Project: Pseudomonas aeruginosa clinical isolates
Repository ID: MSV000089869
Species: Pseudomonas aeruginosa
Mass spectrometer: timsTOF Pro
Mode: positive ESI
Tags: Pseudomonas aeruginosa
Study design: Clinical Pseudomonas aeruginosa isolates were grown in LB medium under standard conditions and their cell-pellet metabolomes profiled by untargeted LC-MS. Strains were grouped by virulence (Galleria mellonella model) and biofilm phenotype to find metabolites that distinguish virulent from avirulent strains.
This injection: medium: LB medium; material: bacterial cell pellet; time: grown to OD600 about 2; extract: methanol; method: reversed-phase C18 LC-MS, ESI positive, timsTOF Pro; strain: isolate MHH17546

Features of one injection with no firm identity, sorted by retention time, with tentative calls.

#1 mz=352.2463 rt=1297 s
80.947 [123]
81.018 [1000] = CH5O4+
90.977 [383]
94.026 [333] = C3H5NNaO+
95.032 [65]
96.031 [54]
108.042 [141] = C4H7NNaO+
113.081 [56]
123.065 [109] = C4H11O4+
129.078 [59]
150.089 [207] = C7H13NNaO+
153.111 [67]
158.964 [224]
165.117 [94]
176.097 [62]
192.099 [56] = C9H15NNaO2+
194.117 [542]
195.120 [59]
210.110 [215] = C9H17NNaO3+
216.922 [79]
235.129 [54]
283.182 [54]
ID: Best ion formula, uncertain: C18H35NNaO4+. A better scan would help confirm this. Estimated probability 0.72.
Chance of each structure for C18H35NO4 [M+Na]+: 11% CCCCCCCCC1OOC(CCCCCCCC(N)=O)O1 (in silico); 89% something else

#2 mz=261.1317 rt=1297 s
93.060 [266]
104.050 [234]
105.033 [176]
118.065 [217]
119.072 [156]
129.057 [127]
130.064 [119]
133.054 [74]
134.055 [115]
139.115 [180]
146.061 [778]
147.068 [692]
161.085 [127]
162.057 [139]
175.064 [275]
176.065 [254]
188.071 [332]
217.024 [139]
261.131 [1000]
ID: Small ions: 118.065 C8H8N+, 104.050 C7H6N+. Formula: undetermined. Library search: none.

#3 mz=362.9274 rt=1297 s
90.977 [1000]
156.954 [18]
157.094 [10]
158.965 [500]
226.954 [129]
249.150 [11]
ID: Probably not a sample metabolite as such: salt cluster ion, C5H5O10Na6+. Estimated probability 0.94.

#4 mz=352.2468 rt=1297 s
57.068 [88]
61.010 [73]
73.046 [70]
80.948 [231]
81.018 [1000] = CH5O4+
90.977 [172]
94.027 [251] = C3H5NNaO+
95.032 [63]
108.047 [70]
121.064 [80]
136.074 [178] = C6H11NNaO+
150.090 [175] = C7H13NNaO+
151.095 [68]
156.954 [172]
165.115 [168] = C10H15NO+•
192.099 [93] = C9H15NNaO2+
193.090 [121]
194.116 [579] = C9H17NNaO2+
210.110 [112] = C9H17NNaO3+
216.923 [66]
223.099 [102]
226.952 [73]
ID: Best ion formula, uncertain: C18H35NNaO4+. A better scan would help confirm this. Estimated probability 0.66.
Chance of each structure for C18H35NO4 [M+Na]+: 11% CCCCCCCCC1OOC(CCCCCCCC(N)=O)O1 (in silico); 89% something else

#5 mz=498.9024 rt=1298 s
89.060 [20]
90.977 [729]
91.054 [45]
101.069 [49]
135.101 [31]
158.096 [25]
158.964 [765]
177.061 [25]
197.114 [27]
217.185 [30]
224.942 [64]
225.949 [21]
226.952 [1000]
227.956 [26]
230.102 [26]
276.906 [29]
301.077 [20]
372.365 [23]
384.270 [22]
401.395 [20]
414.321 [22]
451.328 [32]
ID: Probably not a sample metabolite as such: salt cluster ion, C7H3O10F6Na6+. Estimated probability 0.96.

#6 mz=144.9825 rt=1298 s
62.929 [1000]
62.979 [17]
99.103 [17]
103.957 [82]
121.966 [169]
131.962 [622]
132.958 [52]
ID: Reads as inorganic or metal-containing ion. Estimated probability 0.80.

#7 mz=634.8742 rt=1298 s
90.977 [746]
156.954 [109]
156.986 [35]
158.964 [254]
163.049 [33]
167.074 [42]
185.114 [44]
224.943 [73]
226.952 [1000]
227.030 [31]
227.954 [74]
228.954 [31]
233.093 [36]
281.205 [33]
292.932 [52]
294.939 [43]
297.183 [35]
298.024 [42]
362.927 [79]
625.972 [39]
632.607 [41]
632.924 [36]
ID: Reads as inorganic or metal-containing ion. Estimated probability 0.80.

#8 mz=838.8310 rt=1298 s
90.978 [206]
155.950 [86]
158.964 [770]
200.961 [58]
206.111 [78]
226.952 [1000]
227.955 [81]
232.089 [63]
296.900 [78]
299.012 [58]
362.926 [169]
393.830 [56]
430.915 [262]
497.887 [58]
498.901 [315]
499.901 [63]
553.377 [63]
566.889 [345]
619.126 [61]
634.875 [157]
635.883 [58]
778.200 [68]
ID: Probably not a sample metabolite as such: salt cluster ion, C9H16O25P2Na11+. Estimated probability 0.66.
